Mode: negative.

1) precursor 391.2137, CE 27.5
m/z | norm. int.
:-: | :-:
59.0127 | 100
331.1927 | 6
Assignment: Tentative formulas, best first: C23H27N4O2- 0.59. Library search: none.

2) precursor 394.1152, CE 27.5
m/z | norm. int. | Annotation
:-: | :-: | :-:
59.0127 | 8 | 
72.9920 | 6 | 
85.0284 | 8 | 
87.0077 | 7 | 
93.0336 | 22 | 
111.0444 | 4 | 
147.0446 | 5 | C9H7O2-
149.0603 | 8 | C9H9O2-
158.0610 | 4 | C10H8NO-
173.0452 | 15 | C7H9O5-
191.0559 | 100 | C7H11O6-
192.0590 | 4 | 
202.0508 | 12 | C11H8NO3-
220.0615 | 29 | C11H10NO4-
272.0790 | 4 | C11H14NO7-
376.1041 | 5 | C18H18NO8- loss of H2O
394.1153 | 20 | C18H20NO9- (precursor)
Assignment: C18H20NO9-; most likely C18H21NO9 as [M-H]-. No structure assigned.

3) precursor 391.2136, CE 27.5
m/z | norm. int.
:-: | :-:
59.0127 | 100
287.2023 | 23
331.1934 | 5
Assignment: Tentative formulas, best first: C23H27N4O2- 0.43. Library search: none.

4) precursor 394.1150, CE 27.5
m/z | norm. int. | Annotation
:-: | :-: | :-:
59.0127 | 5 | 
72.9920 | 8 | 
85.0284 | 9 | 
87.0076 | 7 | 
93.0336 | 21 | 
107.0492 | 4 | 
111.0443 | 4 | 
147.0447 | 5 | C9H7O2-
149.0600 | 10 | 
173.0450 | 16 | C7H9O5-
191.0559 | 100 | C7H11O6-
192.0591 | 4 | 
202.0509 | 12 | C11H8NO3-
220.0615 | 33 | C11H10NO4-
376.1040 | 5 | C18H18NO8- loss of H2O
394.1152 | 18 | C18H20NO9- (precursor)
Assignment: C18H20NO9-; most likely C18H21NO9 as [M-H]-. No structure assigned.

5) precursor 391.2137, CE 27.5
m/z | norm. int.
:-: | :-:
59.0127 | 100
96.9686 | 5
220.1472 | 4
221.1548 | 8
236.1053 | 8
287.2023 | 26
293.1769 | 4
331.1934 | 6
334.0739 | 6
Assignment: The ion is C22H31O6-.

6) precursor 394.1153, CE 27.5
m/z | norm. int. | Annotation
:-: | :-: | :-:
59.0126 | 5 | 
67.0177 | 5 | 
72.9920 | 9 | 
85.0284 | 8 | 
87.0078 | 11 | 
93.0337 | 29 | 
107.0494 | 7 | 
111.0443 | 5 | 
135.0446 | 8 | C8H7O2-
147.0447 | 9 | C9H7O2-
158.0608 | 7 | C10H8NO-
173.0452 | 28 | C7H9O5-
191.0559 | 100 | C7H11O6-
192.0590 | 4 | 
202.0512 | 13 | C11H8NO3-
220.0617 | 48 | C11H10NO4-
394.1154 | 20 | C18H20NO9- (precursor)
Assignment: Tentative composition C18H20NO9-.

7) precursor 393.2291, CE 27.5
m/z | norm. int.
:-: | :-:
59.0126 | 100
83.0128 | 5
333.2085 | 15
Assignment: Neutral losses: C2H4O2 to 333.2085. Tentative formulas, best first: C23H29N4O2- 0.09. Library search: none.

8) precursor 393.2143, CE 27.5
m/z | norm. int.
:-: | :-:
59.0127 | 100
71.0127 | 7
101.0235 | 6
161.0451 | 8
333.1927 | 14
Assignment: Neutral losses: C2H4O2 to 333.1927. Tentative formulas, best first: C19H29N4O5- 0.21. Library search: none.

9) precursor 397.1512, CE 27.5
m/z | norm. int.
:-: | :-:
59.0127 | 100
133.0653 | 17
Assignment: Tentative composition C19H25O9-.

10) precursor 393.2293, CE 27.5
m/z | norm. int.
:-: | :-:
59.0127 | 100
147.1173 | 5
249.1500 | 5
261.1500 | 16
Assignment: Tentative formulas, best first: C23H29N4O2- 0.15. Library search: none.

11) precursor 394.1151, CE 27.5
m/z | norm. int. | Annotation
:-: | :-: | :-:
59.0126 | 6 | 
67.0178 | 4 | 
72.9920 | 8 | 
85.0285 | 8 | 
87.0078 | 9 | 
93.0336 | 30 | 
107.0494 | 7 | 
111.0443 | 5 | 
135.0446 | 7 | C8H7O2-
147.0445 | 8 | 
158.0608 | 8 | C10H8NO-
173.0452 | 24 | C7H9O5-
191.0559 | 100 | C7H11O6-
192.0594 | 4 | 
202.0509 | 14 | C11H8NO3-
220.0616 | 52 | C11H10NO4-
394.1152 | 22 | C18H20NO9- (precursor)
Assignment: Tentative composition C18H20NO9-.

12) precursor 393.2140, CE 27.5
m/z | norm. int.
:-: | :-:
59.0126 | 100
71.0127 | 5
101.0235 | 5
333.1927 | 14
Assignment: Neutral losses: C2H4O2 to 333.1927. Tentative formulas, best first: C19H29N4O5- 0.11. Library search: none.

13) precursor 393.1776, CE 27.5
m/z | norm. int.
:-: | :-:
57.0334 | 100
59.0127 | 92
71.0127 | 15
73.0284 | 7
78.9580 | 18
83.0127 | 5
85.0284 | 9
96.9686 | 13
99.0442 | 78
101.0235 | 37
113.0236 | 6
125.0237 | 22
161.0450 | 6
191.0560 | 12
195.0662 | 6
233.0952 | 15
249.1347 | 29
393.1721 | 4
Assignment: Tentative formulas, best first: C18H25N4O6- 0.25. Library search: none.

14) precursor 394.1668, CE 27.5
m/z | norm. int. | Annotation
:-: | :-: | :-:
59.0127 | 5 | 
61.9872 | 58 | 
135.0445 | 14 | C8H7O2-
148.0525 | 39 | C9H8O2-•
176.0350 | 8 | C9H6NO3-
178.0505 | 33 | C9H8NO3-
190.0506 | 12 | C10H8NO3-
297.1013 | 14 | C17H15NO4-•
312.1249 | 100 | C18H18NO4- loss of C5H6O
313.1279 | 10 | 
Assignment: Tentative composition C23H24NO5-.

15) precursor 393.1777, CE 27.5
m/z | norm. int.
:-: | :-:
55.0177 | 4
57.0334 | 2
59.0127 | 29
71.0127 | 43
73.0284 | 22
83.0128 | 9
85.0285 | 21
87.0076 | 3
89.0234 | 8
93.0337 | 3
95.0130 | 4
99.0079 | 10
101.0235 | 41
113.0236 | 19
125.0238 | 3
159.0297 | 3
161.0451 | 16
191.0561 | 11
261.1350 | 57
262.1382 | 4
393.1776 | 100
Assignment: Neutral losses: C5H8O4 to 261.1350. Tentative formulas, best first: C18H25N4O6- 0.40. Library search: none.

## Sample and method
Organism listed for the study: Solidago canadensis
Acquired on: Q Exactive
Project: Reference metabolome of Solidago canadensis, several tissues, redundant spectra removed
